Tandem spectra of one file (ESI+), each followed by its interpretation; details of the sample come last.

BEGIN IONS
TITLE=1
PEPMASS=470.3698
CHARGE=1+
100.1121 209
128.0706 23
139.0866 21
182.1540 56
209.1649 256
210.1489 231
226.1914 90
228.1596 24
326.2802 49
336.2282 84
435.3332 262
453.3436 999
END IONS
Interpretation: [M+NH4]+ of C24H44N4O4; best candidate, uncertain: O=C1CCCCC(=O)NCCCCCCNC(=O)CCCCC(=O)NCCCCCCN1. Estimated probability 0.68. Retention time: 200 s.
Annotated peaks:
- 453.3436: C24H45N4O4+ (NH3 lost)
- 435.3332: C24H43N4O3+ (H2O + NH3 lost)
- 326.2802: C18H36N3O2+
- 226.1914: C12H24N3O+
- 210.1489: C12H20NO2+
- 209.1649: C12H21N2O+
- 182.1540: C11H20NO+
- 100.1121: C6H14N+
Candidates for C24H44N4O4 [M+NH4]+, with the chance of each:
- 0.68 O=C1CCCCC(=O)NCCCCCCNC(=O)CCCCC(=O)NCCCCCCN1
- 0.32 other

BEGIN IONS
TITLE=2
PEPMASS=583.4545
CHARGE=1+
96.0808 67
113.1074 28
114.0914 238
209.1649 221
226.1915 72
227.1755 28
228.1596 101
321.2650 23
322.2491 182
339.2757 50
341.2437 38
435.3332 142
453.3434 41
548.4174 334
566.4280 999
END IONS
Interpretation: C30H59N6O5+; most likely C30H55N5O5 as [M+NH4]+. No structure assigned. Estimated probability 0.73. Retention time: 205 s.
Annotated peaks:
- 566.4280: C30H56N5O5+ (NH3 lost)
- 548.4174: C30H54N5O4+ (H2O + NH3 lost)
- 453.3434: C24H45N4O4+
- 435.3332: C24H43N4O3+
- 339.2757: C18H35N4O2+
- 322.2491: C18H32N3O2+
- 228.1596: C12H22NO3+
- 226.1915: C12H24N3O+
- 209.1649: C12H21N2O+
- 114.0914: C6H12NO+
- 96.0808: C6H10N+
Candidates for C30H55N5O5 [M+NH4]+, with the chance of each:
- 0.49 O=C1CCCCCNC(=O)CCCCCNC(=O)CCCCCNC(=O)CCCCCNC(=O)CCCCCN1
- 0.51 other

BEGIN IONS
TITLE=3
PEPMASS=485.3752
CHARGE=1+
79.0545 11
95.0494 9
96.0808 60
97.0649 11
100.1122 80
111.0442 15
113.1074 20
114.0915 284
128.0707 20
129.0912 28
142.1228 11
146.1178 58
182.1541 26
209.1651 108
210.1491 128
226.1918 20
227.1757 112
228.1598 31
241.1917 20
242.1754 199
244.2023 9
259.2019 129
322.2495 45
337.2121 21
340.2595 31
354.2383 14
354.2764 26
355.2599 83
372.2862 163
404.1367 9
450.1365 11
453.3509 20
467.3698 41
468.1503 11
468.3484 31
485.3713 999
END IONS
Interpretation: Neutral losses: NH3 to 468.3484. Low-mass fragments fit 146.1178 C7H16NO2+, 129.0912 C7H13O2+, 128.0707 C6H10NO2+, 114.0915 C6H12NO+, 113.1074 C6H13N2+, 111.0442 C6H7O2+, 100.1122 C6H14N+, 96.0808 C6H10N+. Retention time: 198 s.

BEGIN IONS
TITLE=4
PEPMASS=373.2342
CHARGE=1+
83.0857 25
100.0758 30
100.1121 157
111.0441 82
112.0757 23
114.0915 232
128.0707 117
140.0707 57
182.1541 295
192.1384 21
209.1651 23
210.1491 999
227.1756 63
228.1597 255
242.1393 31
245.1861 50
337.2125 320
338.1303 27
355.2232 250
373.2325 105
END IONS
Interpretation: [M+H]+ of C18H32N2O6; a weak lead is O=C(O)CCCCC(=O)NCCCCCCNC(=O)CCCCC(=O)O or something close to it. Estimated probability 0.51. Retention time: 198 s.
Annotated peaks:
- 373.2325: precursor
- 355.2232: C18H31N2O5+ (H2O lost)
- 337.2125: C18H29N2O4+ (2 H2O lost)
- 245.1861: C12H25N2O3+
- 228.1597: C12H22NO3+
- 227.1756: C12H23N2O2+
- 210.1491: C12H20NO2+
- 182.1541: C11H20NO+
- 140.0707: C7H10NO2+
- 128.0707: C6H10NO2+
- 114.0915: C6H12NO+
- 111.0441: C6H7O2+
- 100.1121: C6H14N+
Candidates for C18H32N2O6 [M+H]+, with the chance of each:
- 0.25 O=C(O)CCCCC(=O)NCCCCCCNC(=O)CCCCC(=O)O
- 0.75 other

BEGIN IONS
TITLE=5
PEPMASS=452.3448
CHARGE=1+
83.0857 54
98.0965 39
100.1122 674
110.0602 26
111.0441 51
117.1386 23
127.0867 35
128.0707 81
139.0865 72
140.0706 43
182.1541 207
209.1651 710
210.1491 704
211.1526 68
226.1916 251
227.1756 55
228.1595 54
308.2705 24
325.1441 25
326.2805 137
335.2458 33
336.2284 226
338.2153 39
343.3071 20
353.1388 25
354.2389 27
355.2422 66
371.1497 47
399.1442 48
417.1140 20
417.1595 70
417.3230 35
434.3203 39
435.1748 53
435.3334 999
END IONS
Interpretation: Low-mass fragments fit 128.0707 C6H10NO2+, 111.0441 C6H7O2+, 100.1122 C6H14N+, 83.0857 C6H11+. Retention time: 203 s.

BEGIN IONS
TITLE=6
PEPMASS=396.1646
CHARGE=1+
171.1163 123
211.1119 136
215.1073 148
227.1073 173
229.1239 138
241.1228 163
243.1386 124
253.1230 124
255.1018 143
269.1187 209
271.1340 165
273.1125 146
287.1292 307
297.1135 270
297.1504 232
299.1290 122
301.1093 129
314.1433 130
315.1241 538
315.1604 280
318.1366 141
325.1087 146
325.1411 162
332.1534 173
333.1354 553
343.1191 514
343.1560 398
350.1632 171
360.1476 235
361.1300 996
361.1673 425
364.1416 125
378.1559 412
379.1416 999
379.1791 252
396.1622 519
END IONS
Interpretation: Low-mass fragments fit 171.1163 C13H15+. Retention time: 199 s.

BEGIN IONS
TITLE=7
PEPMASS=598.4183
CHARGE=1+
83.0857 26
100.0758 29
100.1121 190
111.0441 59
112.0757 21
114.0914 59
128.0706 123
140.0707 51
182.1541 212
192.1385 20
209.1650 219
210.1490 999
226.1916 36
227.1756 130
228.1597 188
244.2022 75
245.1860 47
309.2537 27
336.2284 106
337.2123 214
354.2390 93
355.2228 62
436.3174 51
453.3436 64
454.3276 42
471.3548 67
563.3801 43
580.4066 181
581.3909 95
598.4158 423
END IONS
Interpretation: C30H56N5O7+; most likely C30H55N5O7 as [M+H]+. No structure assigned. Estimated probability 0.89. Retention time: 204 s.
Annotated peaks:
- 598.4158: precursor
- 581.3909: C30H53N4O7+ (NH3 lost)
- 580.4066: C30H54N5O6+ (H2O lost)
- 563.3801: C30H51N4O6+ (H2O + NH3 lost)
- 471.3548: C24H47N4O5+
- 454.3276: C24H44N3O5+
- 453.3436: C24H45N4O4+
- 436.3174: C24H42N3O4+
- 355.2228: C18H31N2O5+
- 354.2390: C18H32N3O4+
- 337.2123: C18H29N2O4+
- 336.2284: C18H30N3O3+
- 245.1860: C12H25N2O3+
- 244.2022: C12H26N3O2+
- 228.1597: C12H22NO3+
- 227.1756: C12H23N2O2+
- 210.1490: C12H20NO2+
- 209.1650: C12H21N2O+
- 182.1541: C11H20NO+
- 140.0707: C7H10NO2+
- 128.0706: C6H10NO2+
- 114.0914: C6H12NO+
- 111.0441: C6H7O2+
- 100.1121: C6H14N+

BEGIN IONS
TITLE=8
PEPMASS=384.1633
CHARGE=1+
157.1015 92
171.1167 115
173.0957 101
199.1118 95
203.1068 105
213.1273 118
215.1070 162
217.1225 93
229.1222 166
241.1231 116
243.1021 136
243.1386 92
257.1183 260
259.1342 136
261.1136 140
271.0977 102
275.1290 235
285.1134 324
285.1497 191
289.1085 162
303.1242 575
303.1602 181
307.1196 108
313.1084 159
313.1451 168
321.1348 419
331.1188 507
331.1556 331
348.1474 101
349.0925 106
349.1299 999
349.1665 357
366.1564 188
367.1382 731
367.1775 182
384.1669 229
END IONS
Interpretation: Reads as calcium adduct ion (CaC13H32N2O6S+). Estimated probability 0.72. Retention time: 199 s.

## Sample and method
Source given for the study: environmental samples
Mass spectrometer: Q Exactive
Study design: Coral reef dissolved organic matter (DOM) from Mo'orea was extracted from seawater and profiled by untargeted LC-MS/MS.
Setting: coral reef, Mo'orea
Method: Q Exactive LC-MS/MS, PPL extract
Material: seawater DOM (PPL extract)
Data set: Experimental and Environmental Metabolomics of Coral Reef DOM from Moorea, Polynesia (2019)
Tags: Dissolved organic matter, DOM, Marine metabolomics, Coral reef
